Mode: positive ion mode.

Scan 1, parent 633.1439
	223.0515 <665>
	225.0431 <430>
	267.1545 <430>
	281.0060 <404>
	281.0527 <388> = C9H13O10+
	283.2527 <531>
	288.0082 <489>
	300.0735 <413>
	321.1135 <446>
	337.1125 <472>
	338.1230 <463>
	355.0547 <446> = C11H15O13+
	357.0335 <505> = C10H13O14+
	357.0690 <573> = C11H17O13+
	358.0608 <565>
	362.0302 <446>
	365.1567 <707>
	371.1064 <775>
	373.0800 <1078>
	373.1058 <1356> = C21H18NaO5+
	446.1327 <430>
	633.1454 <9999> = C27H30NaO16+ (precursor)
Call: Tentative composition C27H30NaO16+. Confidence 0.87. Observed at 8.2 min.

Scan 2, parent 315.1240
	94.0715 <347>
	105.0363 <442>
	107.0342 <355>
	147.8404 <418>
	149.0334 <1168>
	149.0608 <9999> = C9H9O2+
	150.0619 <1357>
	315.1281 <347>
Call: [M+H]+ of C18H18O5, probably Diethylene glycol dibenzoate, O=C(OCCOCCOC(=O)c1ccccc1)c1ccccc1. A better scan would help confirm this. Confidence 0.87. Observed at 8.1 min.
Structure candidates for C18H18O5 [M+H]+, most likely first: Diethylene glycol dibenzoate, O=C(OCCOCCOC(=O)c1ccccc1)c1ccccc1 0.87; something else 0.13

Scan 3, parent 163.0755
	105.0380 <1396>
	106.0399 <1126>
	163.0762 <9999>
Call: Ion C10H11O2+, likely [M+H]+ of C10H10O2; structure open. Observed at 7.7 min.

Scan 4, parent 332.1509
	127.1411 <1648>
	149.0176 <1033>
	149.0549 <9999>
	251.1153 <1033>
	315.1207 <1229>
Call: The ion is C18H22NO5+. A better scan would help confirm this. Much of the strong signal is not assigned to this ion. Observed at 7.7 min.

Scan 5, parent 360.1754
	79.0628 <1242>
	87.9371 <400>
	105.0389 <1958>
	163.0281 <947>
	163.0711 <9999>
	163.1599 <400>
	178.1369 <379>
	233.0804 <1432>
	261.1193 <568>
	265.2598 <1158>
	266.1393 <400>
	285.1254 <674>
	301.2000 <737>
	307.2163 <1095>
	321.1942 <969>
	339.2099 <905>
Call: The ion is C20H26NO5+. A better scan would help confirm this. Much of the strong signal is not assigned to this ion. Observed at 7.8 min.

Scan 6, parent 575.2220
	233.0667 <1527> = C9H13O7+
	234.0726 <978>
	251.0598 <978>
	261.1108 <6430>
	262.1140 <1990>
	263.0782 <1080> = C10H15O8+
	294.6823 <720>
	307.1530 <909>
	335.1990 <686>
	337.0338 <857>
	337.1097 <8251> = C20H17O5+
	338.1190 <3859>
	339.1137 <1389>
	363.8307 <686>
	365.0561 <1183>
	365.1387 <9999>
	366.0978 <840>
	366.1396 <2024>
	366.9881 <669>
	367.1366 <1166>
	373.1450 <686>
	465.7050 <1132>
Call: Ion C31H36NaO9+, likely [M+Na]+ of C31H36O9; structure open. A better scan would help confirm this. Confidence 0.73. Observed at 8.2 min.

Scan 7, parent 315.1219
	105.0311 <1200>
	106.0297 <893>
	149.0046 <644>
	149.0605 <9999> = C9H9O2+
	150.0553 <2181>
	151.0599 <468>
	190.9577 <468>
	299.1612 <981>
	313.2402 <688>
Call: Ion C18H19O5+, likely [M+H]+ of C18H18O5; structure open. A better scan would help confirm this. Confidence 0.75. Observed at 7.6 min.
Structure candidates for C18H18O5 [M+H]+, most likely first: Diethylene glycol dibenzoate, O=C(OCCOCCOC(=O)c1ccccc1)c1ccccc1 0.15; something else 0.85

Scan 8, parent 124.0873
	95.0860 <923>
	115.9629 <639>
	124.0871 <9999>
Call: Tentative composition C6H10N3+. Possibly formed in the source. Observed at 8.0 min.

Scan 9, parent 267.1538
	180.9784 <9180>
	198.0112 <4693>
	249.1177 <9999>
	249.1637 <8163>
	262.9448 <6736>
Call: Tentative composition C13H24NaO4+. A better scan would help confirm this. Observed at 8.3 min.

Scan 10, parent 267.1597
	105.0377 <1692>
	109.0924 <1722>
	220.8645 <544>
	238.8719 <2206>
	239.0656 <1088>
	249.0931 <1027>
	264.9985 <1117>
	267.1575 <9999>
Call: Tentative composition C15H23O4+. A better scan would help confirm this. Observed at 7.8 min.

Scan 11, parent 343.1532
	105.0125 <731>
	105.0367 <1379>
	163.0747 <9999> = C10H11O2+
	164.0823 <1858>
	321.0196 <444>
	327.0720 <480>
	327.2155 <431>
	332.2090 <515>
	341.0248 <659>
	341.2582 <612>
Call: [M+H]+ of C20H22O5; best candidate, uncertain: Di(propylene glycol) dibenzoate, CC(COCC(C)OC(=O)c1ccccc1)OC(=O)c1ccccc1. A better scan would help confirm this. Confidence 0.59. Observed at 7.7 min.
Structure candidates for C20H22O5 [M+H]+, most likely first: Di(propylene glycol) dibenzoate, CC(COCC(C)OC(=O)c1ccccc1)OC(=O)c1ccccc1 0.59; 2-(2-benzoyloxypropoxy)propyl benzoate, CC(COC(=O)c1ccccc1)OCC(C)OC(=O)c1ccccc1 0.06; 3-(3-benzoyloxypropoxy)propyl benzoate, O=C(OCCCOCCCOC(=O)c1ccccc1)c1ccccc1 0.05; something else 0.30

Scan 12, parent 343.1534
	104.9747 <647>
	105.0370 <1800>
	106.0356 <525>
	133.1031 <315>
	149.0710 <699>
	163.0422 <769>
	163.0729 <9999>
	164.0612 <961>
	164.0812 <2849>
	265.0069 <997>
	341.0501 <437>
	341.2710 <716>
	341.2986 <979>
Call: The ion is C20H23O5+. A better scan would help confirm this. Much of the strong signal is not assigned to this ion. Observed at 8.3 min.

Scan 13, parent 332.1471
	95.0161 <1272>
	102.0472 <978>
	125.1243 <1116>
	129.9861 <998>
	133.9759 <881>
	149.0602 <9999> = C9H9O2+
	150.0610 <1116>
	268.8072 <352>
	311.0757 <1076>
	315.1200 <665> = C18H19O5+
	330.1815 <920>
Call: Ion C18H22NO5+, likely [M+NH4]+ of C18H18O5; structure open. A better scan would help confirm this. Confidence 0.71. Observed at 7.7 min.
Structure candidates for C18H18O5 [M+NH4]+, most likely first: Diethylene glycol dibenzoate, O=C(OCCOCCOC(=O)c1ccccc1)c1ccccc1 0.32; something else 0.68

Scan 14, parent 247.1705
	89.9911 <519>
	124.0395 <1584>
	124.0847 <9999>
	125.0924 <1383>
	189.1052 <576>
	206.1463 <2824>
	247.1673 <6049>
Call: Tentative composition C16H23O2+. A better scan would help confirm this. Much of the strong signal is not assigned to this ion. Observed at 7.9 min.

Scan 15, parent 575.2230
	114.8468 <475>
	233.0835 <1632> = C13H13O4+
	261.1115 <2859>
	262.0904 <386>
	263.1184 <435>
	273.2233 <455> = C19H29O+
	284.9450 <603>
	333.1665 <485>
	336.9879 <752>
	337.1067 <9999>
	338.0772 <861>
	338.1056 <1355>
	339.1192 <327>
	365.0463 <613>
	365.0889 <1543> = C17H17O9+
	365.1351 <7109>
	366.1389 <2602>
Call: Ion C31H36NaO9+, likely [M+Na]+ of C31H36O9; structure open. Confidence 0.77. Observed at 7.7 min.

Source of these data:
Mass spectrometer: maXis
Study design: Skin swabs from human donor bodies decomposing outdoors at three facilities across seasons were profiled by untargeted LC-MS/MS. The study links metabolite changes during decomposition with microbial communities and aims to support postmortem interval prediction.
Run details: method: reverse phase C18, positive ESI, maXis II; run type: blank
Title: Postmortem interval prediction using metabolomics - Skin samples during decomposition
